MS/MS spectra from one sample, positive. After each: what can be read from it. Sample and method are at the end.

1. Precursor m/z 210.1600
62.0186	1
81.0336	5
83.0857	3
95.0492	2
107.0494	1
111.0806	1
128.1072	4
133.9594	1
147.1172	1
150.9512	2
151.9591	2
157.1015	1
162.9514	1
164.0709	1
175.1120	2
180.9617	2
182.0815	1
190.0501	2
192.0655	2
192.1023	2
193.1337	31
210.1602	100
Likely formula C11H19N3O ([M+H]+, ion C11H20N3O+). RT 561 s.
Peaks: 81.0336 C5H5O+ loss of C6H15N3; 83.0857 C6H11+ loss of C5H9N3O; 95.0492 C6H7O+ loss of C5H13N3; 128.1072 C7H14NO+ loss of C4H6N2; 193.1337 C11H17N2O+ loss of NH3; 210.1602 C11H20N3O+ precursor

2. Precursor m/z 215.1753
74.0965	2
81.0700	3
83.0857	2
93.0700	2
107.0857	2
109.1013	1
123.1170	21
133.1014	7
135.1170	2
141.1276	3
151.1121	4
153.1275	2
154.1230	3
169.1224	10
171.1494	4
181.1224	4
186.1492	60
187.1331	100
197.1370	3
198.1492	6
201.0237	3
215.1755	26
By mass alone: 123.1170 C9H15+. RT 562 s.

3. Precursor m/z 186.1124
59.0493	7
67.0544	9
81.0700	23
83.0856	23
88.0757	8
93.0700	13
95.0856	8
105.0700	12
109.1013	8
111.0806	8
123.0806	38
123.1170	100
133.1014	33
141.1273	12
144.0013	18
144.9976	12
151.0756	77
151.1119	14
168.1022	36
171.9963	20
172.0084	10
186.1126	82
Composition C9H16NO3+; not identified further. RT 565 s.
Peaks: 59.0493 C3H7O+ loss of C6H9NO2; 67.0544 C5H7+ loss of C4H9NO3; 81.0700 C6H9+ loss of C3H7NO3; 83.0856 C6H11+ loss of C3H5NO3; 93.0700 C7H9+ loss of C2H7NO3; 95.0856 C7H11+ loss of C2H5NO3; 105.0700 C8H9+ loss of CH7NO3; 109.1013 C8H13+ loss of CH3NO3; 111.0806 C7H11O+ loss of C2H5NO2; 123.0806 C8H11O+ loss of CH5NO2; 151.0756 C9H11O2+ loss of H2O + NH3; 168.1022 C9H14NO2+ loss of H2O; 186.1126 C9H16NO3+ precursor

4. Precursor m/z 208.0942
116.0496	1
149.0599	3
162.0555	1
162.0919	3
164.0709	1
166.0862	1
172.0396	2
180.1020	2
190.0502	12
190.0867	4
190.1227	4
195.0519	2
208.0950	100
Composition C9H15NNaO3+; not identified further. This ion alone may not settle the call. RT 569 s.

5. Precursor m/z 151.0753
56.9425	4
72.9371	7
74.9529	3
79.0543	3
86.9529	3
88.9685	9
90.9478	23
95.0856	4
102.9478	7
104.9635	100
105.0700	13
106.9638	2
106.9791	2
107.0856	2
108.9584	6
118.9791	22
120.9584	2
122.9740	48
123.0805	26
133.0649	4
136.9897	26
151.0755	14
Best ion formula, uncertain: C9H11O2+. Much of the strong signal is not assigned to this ion. RT 569 s.

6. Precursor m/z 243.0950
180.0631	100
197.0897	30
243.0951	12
[M+H]+ of C8H13F3N2O3; best candidate, uncertain: N(6)-trifluoroacetyl-lysine, NC(CCCCNC(=O)C(F)(F)F)C(=O)O. Class: Carboxylic acids and derivatives. RT 570 s.
Candidates for C8H13F3N2O3 [M+H]+, with the chance of each: N(6)-trifluoroacetyl-lysine, NC(CCCCNC(=O)C(F)(F)F)C(=O)O: 0.64; other: 0.36
Peaks: 180.0631 C7H9F3NO+ loss of CH5NO2; 197.0897 C7H12F3N2O+ loss of CH2O2; 243.0951 C8H14F3N2O3+ precursor

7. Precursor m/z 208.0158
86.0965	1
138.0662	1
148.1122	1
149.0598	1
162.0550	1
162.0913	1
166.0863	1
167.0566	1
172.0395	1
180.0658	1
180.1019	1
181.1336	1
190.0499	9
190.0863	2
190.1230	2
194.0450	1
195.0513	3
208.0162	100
No annotation. RT 572 s.

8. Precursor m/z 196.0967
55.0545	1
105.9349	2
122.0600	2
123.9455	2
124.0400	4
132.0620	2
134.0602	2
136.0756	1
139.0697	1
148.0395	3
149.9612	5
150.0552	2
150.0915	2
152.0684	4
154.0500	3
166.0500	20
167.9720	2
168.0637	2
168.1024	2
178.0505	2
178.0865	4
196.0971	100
Likely formula C10H13NO3 ([M+H]+, ion C10H14NO3+). RT 573 s.
Peaks: 55.0545 C4H7+ loss of C6H7NO3; 122.0600 C7H8NO+ loss of C3H6O2; 124.0400 C6H6NO2+ loss of C4H8O; 134.0602 C8H8NO+ loss of C2H6O2; 136.0756 C8H10NO+ loss of C2H4O2; 148.0395 C8H6NO2+ loss of C2H8O; 150.0552 C8H8NO2+ loss of C2H6O; 150.0915 C9H12NO+ loss of CH2O2; 154.0500 C7H8NO3+ loss of C3H6; 166.0500 C8H8NO3+ loss of C2H6; 168.1024 C9H14NO2+ loss of CO; 178.0865 C10H12NO2+ loss of H2O; 196.0971 C10H14NO3+ precursor

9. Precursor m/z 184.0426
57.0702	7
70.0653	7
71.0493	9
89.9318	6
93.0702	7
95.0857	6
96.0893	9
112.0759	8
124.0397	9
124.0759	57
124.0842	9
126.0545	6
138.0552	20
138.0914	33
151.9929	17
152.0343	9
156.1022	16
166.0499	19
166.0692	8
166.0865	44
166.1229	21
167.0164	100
Best ion formula, uncertain: C8H10NO2S+. RT 576 s.
Peaks: 70.0653 C4H8N+ loss of C4H2O2S; 71.0493 C4H7O+ loss of C4H3NOS; 93.0702 C7H9+ loss of CHNO2S; 112.0759 C6H10NO+ loss of C2OS; 124.0397 C6H6NO2+ loss of C2H4S; 124.0759 C7H10NO+ loss of COS; 126.0545 C6H8NO2+ loss of C2H2S; 138.0552 C7H8NO2+ loss of CH2S; 151.9929 C7H4O2S+•; 167.0164 C8H7O2S+ loss of NH3

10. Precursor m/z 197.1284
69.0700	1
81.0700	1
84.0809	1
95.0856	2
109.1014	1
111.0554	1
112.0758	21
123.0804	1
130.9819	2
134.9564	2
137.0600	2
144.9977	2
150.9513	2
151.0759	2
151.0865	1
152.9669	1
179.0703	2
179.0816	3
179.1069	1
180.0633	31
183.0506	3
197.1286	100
Best ion formula, uncertain: C10H17N2O2+. RT 580 s.

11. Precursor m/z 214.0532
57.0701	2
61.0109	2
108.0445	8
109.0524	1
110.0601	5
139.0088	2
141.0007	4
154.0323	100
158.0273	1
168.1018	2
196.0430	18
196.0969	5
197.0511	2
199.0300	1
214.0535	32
[M+H]+ of C9H11NO3S; best candidate, uncertain: N-(4-hydroxy-3-methylsulfinylphenyl)acetamide, CC(=O)Nc1ccc(O)c(S(C)=O)c1. RT 581 s.
Candidates for C9H11NO3S [M+H]+, with the chance of each: N-(4-hydroxy-3-methylsulfinylphenyl)acetamide, CC(=O)Nc1ccc(O)c(S(C)=O)c1: 0.66; other: 0.34
Peaks: 108.0445 C6H6NO+ loss of C3H6O2S; 110.0601 C6H8NO+ loss of C3H4O2S; 154.0323 C7H8NOS+ loss of C2H4O2; 196.0430 C9H10NO2S+ loss of H2O; 214.0535 C9H12NO3S+ precursor

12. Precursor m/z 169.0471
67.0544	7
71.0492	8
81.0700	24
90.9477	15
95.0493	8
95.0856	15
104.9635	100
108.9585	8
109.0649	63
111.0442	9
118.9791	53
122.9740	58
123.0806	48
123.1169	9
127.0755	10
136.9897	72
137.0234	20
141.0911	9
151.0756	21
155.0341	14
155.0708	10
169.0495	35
Best ion formula, uncertain: C6H10NaO4+. This ion alone may not settle the call. Much of the strong signal is not assigned to this ion. RT 582 s.

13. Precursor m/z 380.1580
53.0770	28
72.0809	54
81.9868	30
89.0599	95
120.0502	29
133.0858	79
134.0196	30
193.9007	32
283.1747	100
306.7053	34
Composition C12H30NO10S+; not identified further. This scan alone may not settle the call. RT 584 s.
Peaks: 81.9868 C4H2S+•; 89.0599 C4H9O2+; 133.0858 C6H13O3+; 134.0196 C8H6S+•; 283.1747 C12H27O7+ loss of H3NO3S

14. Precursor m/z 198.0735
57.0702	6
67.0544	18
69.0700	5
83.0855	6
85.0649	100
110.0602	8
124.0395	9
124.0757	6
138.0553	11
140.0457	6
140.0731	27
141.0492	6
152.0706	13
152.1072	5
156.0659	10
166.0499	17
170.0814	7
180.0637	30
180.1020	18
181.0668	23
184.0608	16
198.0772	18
Best ion formula, uncertain: C9H12NO4+. RT 587 s.
Peaks: 57.0702 C4H9+ loss of C5H3NO4; 67.0544 C5H7+ loss of C4H5NO4; 69.0700 C5H9+ loss of C4H3NO4; 83.0855 C6H11+ loss of C3HNO4; 85.0649 C5H9O+ loss of C4H3NO3; 110.0602 C6H8NO+ loss of C3H4O3; 124.0395 C6H6NO2+ loss of C3H6O2; 124.0757 C7H10NO+ loss of C2H2O3; 138.0553 C7H8NO2+ loss of C2H4O2; 152.0706 C8H10NO2+ loss of CH2O2; 156.0659 C7H10NO3+ loss of C2H2O; 166.0499 C8H8NO3+ loss of CH4O; 170.0814 C8H12NO3+ loss of CO; 184.0608 C8H10NO4+ loss of CH2; 198.0772 C9H12NO4+ precursor

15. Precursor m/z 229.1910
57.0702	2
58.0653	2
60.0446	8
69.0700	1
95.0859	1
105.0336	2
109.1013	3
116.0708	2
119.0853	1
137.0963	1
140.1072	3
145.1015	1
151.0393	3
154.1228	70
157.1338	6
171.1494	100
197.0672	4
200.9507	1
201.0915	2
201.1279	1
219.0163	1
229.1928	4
Likely formula C12H24N2O2 ([M+H]+, ion C12H25N2O2+). RT 589 s.
Peaks: 60.0446 C2H6NO+ loss of C10H19NO; 154.1228 C9H16NO+ loss of C3H9NO; 157.1338 C8H17N2O+ loss of C4H8O; 171.1494 C9H19N2O+ loss of C3H6O; 229.1928 C12H25N2O2+ precursor

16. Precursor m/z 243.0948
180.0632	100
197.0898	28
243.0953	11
[M+H]+ of C8H13F3N2O3; best candidate, uncertain: N(6)-trifluoroacetyl-lysine, NC(CCCCNC(=O)C(F)(F)F)C(=O)O. Class: Carboxylic acids and derivatives. RT 602 s.
Candidates for C8H13F3N2O3 [M+H]+, with the chance of each: N(6)-trifluoroacetyl-lysine, NC(CCCCNC(=O)C(F)(F)F)C(=O)O: 0.64; other: 0.36
Peaks: 180.0632 C7H9F3NO+ loss of CH5NO2; 197.0898 C7H12F3N2O+ loss of CH2O2; 243.0953 C8H14F3N2O3+ precursor

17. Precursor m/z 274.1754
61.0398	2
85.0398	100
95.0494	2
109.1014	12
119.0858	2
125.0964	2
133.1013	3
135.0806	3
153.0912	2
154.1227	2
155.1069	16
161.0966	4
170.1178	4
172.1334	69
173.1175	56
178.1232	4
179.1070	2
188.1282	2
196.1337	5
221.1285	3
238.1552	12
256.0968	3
Candidate ion formulas, none certain: C12H24N3O4+ (97% of fragment height). Mass differences fit 2 H2O to 238.1552. By mass alone: 173.1175 C9H17O3+, 172.1334 C9H18NO2+, 155.1069 C9H15O2+, 109.1014 C8H13+, 85.0398 C3H5N2O+. RT 606 s.

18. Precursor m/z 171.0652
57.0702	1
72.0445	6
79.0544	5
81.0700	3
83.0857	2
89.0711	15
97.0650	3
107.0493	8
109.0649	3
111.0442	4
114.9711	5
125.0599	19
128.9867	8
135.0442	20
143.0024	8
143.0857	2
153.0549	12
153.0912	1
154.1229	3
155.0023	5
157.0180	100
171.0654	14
Composition C8H11O4+; not identified further. This ion alone may not settle the call. Much of the strong signal is not assigned to this ion. RT 613 s.

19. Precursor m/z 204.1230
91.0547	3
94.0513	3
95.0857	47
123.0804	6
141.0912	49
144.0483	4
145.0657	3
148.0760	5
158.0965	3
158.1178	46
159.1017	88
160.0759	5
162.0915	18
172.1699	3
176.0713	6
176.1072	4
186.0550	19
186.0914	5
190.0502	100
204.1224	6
Best ion formula, uncertain: C9H18NO4+. RT 616 s.
Peaks: 95.0857 C7H11+ loss of C2H7NO4; 123.0804 C8H11O+ loss of CH7NO3; 141.0912 C8H13O2+ loss of CH5NO2; 158.1178 C8H16NO2+ loss of CH2O2; 159.1017 C8H15O3+ loss of CH3NO; 204.1224 C9H18NO4+ precursor

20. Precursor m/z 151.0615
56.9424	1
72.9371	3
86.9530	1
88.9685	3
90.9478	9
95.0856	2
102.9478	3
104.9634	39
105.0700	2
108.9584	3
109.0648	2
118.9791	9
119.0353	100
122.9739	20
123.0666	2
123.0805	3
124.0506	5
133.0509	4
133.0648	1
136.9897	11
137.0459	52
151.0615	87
Best ion formula, uncertain: C6H7N4O+. The call may need more than this one scan. RT 619 s.
Candidates for C6H6N4O [M+H]+, with the chance of each: 1-Methylhypoxanthine, Cn1cnc2nc[nH]c2c1=O: 0.10; other: 0.90
Peaks: 119.0353 C5H3N4+ loss of CH4O; 124.0506 C5H6N3O+ loss of HCN; 137.0459 C5H5N4O+ loss of CH2; 151.0615 C6H7N4O+ precursor

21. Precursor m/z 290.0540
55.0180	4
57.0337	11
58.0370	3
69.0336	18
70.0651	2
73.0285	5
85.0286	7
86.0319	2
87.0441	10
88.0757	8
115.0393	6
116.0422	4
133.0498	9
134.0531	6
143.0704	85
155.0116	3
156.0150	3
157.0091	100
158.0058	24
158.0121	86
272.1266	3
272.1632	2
Mass differences fit C5H8O4 to 158.0121. By mass alone: 143.0704 C7H11O3+, 115.0393 C5H7O3+, 88.0757 C4H10NO+, 87.0441 C4H7O2+, 85.0286 C4H5O2+, 73.0285 C3H5O2+, 69.0336 C4H5O+, 57.0337 C3H5O+. RT 619 s.

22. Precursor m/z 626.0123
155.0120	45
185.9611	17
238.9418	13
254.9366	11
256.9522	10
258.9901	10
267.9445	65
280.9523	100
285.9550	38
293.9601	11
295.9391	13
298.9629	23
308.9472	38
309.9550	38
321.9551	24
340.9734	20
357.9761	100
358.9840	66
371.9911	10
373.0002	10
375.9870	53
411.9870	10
Likely inorganic or metal-containing ion. RT 621 s.

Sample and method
Mass spectrometer: Q Exactive HF
Material: river surface water
Method: LC-HRMS Q Exactive HF, positive mode
Setting: river, Luxembourg monitoring
Extract: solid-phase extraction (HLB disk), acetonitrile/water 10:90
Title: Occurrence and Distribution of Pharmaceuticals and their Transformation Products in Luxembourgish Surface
